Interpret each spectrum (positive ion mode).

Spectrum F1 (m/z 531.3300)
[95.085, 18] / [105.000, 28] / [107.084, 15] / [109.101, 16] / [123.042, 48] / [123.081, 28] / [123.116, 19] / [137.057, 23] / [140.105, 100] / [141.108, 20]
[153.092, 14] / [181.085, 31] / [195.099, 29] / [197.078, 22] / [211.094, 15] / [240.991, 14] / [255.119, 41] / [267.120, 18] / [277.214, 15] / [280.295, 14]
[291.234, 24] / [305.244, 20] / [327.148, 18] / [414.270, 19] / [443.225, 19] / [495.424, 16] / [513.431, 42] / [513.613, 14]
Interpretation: By mass alone: 123.116 C9H15+, 123.081 C8H11O+, 109.101 C8H13+, 95.085 C7H11+. Retention 11.8 min.

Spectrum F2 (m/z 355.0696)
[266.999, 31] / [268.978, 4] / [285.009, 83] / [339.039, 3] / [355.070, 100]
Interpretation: Likely siloxane background ion. Retention 11.8 min.

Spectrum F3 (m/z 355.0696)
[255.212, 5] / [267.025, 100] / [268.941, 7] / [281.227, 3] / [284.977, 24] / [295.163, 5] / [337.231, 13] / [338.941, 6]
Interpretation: Likely inorganic or metal-containing ion. A better scan would help confirm this. Retention 11.8 min.

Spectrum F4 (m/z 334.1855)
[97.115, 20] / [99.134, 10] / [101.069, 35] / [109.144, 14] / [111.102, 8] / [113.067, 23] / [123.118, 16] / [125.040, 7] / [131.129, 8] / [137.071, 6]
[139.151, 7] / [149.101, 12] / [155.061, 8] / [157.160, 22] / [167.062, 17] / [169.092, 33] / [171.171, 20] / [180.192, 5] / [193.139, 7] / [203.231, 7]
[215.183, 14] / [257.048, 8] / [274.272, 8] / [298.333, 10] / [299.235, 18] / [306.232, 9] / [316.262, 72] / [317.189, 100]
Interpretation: By mass alone: 137.071 C7H9N2O+, 131.129 C5H15N4+. Retention 11.9 min.

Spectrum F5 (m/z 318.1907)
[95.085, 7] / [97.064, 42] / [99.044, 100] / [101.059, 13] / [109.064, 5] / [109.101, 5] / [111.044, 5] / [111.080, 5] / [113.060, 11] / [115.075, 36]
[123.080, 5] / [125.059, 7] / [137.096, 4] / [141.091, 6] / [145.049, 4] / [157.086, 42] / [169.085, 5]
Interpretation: Ion C15H28NO6+, likely [M+NH4]+ of C15H24O6; structure open. Retention 11.9 min.
Structure candidates for C15H24O6 [M+NH4]+, most likely first: CC=COC1C(C2COC(C)(C)O2)OC2OC(C)(C)OC21 (11%); not listed (89%)
Peaks: m/z 169.085 C9H13O3+ (C6H15NO3 lost); m/z 157.086 C8H13O3+ (C7H15NO3 lost); m/z 145.049 C6H9O4+ (C9H19NO2 lost); m/z 141.091 C8H13O2+ (C7H15NO4 lost); m/z 125.059 C7H9O2+ (C8H19NO4 lost); m/z 123.080 C8H11O+ (C7H17NO5 lost); m/z 115.075 C6H11O2+; m/z 113.060 C6H9O2+; m/z 111.080 C7H11O+; m/z 111.044 C6H7O2+; m/z 109.101 C8H13+; m/z 109.064 C7H9O+; m/z 101.059 C5H9O2+; m/z 99.044 C5H7O2+; m/z 97.064 C6H9O+; m/z 95.085 C7H11+

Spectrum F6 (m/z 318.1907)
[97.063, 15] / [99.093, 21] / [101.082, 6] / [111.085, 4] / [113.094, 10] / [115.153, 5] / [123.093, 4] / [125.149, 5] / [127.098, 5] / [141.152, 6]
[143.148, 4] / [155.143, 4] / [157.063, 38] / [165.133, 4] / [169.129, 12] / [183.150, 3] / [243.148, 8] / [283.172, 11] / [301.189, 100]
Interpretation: Ion formula C15H28NO6+; adduct and structure open. A better scan would help confirm this. Retention 12.0 min.

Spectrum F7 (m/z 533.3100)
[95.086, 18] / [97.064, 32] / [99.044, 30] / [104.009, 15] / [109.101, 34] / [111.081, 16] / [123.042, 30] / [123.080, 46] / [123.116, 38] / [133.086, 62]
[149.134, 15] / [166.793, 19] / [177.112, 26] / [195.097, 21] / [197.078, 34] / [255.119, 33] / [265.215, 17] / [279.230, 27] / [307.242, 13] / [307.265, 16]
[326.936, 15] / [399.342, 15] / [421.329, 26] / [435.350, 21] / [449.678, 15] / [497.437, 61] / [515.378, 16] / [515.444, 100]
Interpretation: By mass alone: 123.116 C9H15+, 111.081 C7H11O+, 109.101 C8H13+, 95.086 C7H11+. Retention 12.0 min.

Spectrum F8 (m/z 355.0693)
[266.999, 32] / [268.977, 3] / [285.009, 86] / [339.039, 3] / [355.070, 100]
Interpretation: Likely siloxane background ion. Retention 12.1 min.

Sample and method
Acquired on: LTQ Velos ETD
Sample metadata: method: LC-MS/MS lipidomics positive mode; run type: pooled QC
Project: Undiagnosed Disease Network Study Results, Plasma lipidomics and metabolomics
